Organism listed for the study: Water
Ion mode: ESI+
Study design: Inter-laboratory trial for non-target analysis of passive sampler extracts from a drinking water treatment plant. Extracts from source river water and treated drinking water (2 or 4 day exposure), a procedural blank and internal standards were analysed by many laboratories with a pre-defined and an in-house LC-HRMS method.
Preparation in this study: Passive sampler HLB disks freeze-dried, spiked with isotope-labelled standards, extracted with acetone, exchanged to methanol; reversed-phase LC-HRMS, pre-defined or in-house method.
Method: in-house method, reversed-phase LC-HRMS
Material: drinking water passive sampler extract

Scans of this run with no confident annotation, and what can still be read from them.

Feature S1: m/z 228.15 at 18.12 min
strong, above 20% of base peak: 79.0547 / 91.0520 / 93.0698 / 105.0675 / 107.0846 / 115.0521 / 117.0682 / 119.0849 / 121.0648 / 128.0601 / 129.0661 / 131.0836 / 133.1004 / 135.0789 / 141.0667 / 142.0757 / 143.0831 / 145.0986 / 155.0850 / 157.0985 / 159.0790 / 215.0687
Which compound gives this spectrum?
Small ions: 93.0698 C7H9+, 79.0547 C6H7+.

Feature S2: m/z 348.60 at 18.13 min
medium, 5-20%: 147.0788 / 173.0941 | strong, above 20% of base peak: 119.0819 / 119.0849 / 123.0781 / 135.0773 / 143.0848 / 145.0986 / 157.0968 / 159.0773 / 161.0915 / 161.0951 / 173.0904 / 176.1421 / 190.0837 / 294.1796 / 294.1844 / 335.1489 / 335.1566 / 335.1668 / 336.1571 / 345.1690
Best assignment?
Small ions: 119.0819 C4H11N2O2+.

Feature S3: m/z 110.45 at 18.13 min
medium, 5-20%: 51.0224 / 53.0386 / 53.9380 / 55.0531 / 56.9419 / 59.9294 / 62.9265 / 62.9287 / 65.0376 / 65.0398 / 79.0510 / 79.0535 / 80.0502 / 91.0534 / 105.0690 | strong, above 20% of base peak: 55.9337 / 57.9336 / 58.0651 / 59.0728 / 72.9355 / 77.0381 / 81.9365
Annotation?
Unknown.

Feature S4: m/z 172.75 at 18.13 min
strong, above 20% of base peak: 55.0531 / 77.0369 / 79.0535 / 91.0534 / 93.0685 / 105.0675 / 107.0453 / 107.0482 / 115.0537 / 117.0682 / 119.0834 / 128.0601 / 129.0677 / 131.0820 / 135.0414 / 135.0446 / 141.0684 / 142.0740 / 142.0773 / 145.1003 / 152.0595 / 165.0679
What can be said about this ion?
No annotation.

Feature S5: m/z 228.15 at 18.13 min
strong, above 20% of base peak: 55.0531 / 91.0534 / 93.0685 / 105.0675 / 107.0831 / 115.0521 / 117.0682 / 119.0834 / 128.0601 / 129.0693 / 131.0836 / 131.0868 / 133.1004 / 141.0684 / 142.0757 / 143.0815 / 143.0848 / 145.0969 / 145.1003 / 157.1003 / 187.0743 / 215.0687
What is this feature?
Not annotated.

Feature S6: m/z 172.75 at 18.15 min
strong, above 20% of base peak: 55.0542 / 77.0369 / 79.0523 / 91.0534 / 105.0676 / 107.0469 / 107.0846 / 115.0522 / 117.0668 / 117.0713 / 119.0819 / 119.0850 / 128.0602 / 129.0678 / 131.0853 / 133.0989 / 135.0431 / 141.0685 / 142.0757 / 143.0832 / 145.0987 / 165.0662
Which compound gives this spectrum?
Unknown.

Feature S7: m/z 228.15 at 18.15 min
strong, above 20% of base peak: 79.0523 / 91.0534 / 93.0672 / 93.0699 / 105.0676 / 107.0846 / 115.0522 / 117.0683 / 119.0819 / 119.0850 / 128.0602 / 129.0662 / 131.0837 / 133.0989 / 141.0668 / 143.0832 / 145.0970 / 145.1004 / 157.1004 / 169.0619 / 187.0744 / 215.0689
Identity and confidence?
Small ions: 93.0699 C7H9+.

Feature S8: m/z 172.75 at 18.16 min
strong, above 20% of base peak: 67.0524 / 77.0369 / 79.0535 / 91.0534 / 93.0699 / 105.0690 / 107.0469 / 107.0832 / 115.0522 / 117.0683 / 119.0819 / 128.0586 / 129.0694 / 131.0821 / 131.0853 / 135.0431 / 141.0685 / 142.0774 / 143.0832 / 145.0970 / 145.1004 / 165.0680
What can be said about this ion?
No annotation.

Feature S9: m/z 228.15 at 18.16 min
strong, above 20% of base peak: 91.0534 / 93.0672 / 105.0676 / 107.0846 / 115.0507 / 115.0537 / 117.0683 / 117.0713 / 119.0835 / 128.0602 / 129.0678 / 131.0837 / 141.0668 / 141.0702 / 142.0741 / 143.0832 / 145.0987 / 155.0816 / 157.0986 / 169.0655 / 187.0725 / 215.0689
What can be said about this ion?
Small ions: 141.0702 C11H9+.

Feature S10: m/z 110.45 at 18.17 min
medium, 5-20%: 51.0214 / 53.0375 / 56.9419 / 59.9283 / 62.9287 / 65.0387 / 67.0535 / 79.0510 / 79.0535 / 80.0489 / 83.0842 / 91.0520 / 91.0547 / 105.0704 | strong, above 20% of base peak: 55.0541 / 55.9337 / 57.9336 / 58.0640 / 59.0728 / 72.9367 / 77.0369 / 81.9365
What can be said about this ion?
Not annotated.

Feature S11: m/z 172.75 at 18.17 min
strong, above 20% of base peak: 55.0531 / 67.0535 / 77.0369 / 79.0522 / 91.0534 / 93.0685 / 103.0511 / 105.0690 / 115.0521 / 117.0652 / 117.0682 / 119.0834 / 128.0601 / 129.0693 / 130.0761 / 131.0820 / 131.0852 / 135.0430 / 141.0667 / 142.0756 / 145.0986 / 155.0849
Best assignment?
Not annotated.

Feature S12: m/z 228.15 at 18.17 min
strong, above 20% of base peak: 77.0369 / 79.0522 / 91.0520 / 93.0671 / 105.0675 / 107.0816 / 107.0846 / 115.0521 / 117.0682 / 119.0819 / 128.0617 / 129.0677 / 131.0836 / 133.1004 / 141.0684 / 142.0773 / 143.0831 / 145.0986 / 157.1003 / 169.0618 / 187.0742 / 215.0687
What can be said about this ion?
Small ions: 107.0816 C3H11N2O2+.

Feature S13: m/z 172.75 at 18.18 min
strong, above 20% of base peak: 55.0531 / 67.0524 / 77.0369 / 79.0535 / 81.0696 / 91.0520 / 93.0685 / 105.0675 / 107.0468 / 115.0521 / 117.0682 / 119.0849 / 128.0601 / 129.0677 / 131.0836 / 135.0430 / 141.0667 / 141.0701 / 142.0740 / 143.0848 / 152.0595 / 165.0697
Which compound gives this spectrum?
Not annotated.

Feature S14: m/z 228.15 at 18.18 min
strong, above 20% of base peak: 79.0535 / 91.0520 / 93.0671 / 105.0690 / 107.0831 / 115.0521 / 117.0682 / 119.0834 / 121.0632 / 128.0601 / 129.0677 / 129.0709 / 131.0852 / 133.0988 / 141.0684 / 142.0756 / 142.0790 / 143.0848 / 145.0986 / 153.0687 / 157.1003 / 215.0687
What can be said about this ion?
No confident match or formula.

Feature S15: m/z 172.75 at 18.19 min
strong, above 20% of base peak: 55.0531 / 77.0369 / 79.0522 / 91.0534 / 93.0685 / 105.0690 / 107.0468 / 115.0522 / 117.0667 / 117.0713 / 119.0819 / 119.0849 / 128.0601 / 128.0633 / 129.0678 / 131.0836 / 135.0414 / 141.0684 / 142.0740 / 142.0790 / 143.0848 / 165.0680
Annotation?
Unknown.

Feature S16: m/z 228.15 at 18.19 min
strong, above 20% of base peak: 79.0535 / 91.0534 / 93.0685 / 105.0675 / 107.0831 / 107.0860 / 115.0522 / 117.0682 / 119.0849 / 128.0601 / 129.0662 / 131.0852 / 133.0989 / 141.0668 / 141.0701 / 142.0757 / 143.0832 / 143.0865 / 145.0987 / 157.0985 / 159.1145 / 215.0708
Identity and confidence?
Small ions: 141.0701 C11H9+, 107.0860 C8H11+.

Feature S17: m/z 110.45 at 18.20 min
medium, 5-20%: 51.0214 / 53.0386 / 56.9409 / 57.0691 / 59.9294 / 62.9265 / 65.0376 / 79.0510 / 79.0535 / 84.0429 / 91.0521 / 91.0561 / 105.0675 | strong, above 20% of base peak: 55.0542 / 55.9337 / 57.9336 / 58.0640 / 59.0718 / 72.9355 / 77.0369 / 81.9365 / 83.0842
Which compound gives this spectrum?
No annotation.

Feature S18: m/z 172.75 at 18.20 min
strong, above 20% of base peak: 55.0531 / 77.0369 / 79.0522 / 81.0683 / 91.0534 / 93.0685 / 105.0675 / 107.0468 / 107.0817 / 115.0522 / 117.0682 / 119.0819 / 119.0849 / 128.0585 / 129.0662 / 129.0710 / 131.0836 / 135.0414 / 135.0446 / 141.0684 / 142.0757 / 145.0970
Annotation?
No confident match or formula.

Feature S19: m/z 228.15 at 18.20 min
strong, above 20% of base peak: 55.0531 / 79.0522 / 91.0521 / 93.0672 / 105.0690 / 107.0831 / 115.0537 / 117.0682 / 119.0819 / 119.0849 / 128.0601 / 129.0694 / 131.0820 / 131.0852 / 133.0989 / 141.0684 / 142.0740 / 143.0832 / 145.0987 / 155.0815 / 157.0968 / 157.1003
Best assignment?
Unknown.

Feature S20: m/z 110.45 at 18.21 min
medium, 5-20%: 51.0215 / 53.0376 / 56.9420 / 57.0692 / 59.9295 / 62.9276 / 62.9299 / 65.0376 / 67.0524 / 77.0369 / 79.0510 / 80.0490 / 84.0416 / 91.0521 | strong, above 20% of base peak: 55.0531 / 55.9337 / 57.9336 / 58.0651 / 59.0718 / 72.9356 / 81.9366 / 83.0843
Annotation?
No annotation.

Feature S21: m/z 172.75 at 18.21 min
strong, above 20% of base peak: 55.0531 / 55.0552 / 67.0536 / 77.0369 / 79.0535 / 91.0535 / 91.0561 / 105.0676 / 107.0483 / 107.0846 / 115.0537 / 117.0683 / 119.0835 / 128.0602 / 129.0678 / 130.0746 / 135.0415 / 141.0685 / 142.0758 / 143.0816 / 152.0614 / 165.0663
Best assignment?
Not annotated.

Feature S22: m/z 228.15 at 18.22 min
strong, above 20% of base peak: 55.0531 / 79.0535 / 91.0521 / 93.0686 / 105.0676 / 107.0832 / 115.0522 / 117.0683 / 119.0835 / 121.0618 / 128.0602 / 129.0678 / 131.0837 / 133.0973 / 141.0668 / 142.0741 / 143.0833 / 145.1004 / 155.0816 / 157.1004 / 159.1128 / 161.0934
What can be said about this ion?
Unassigned.
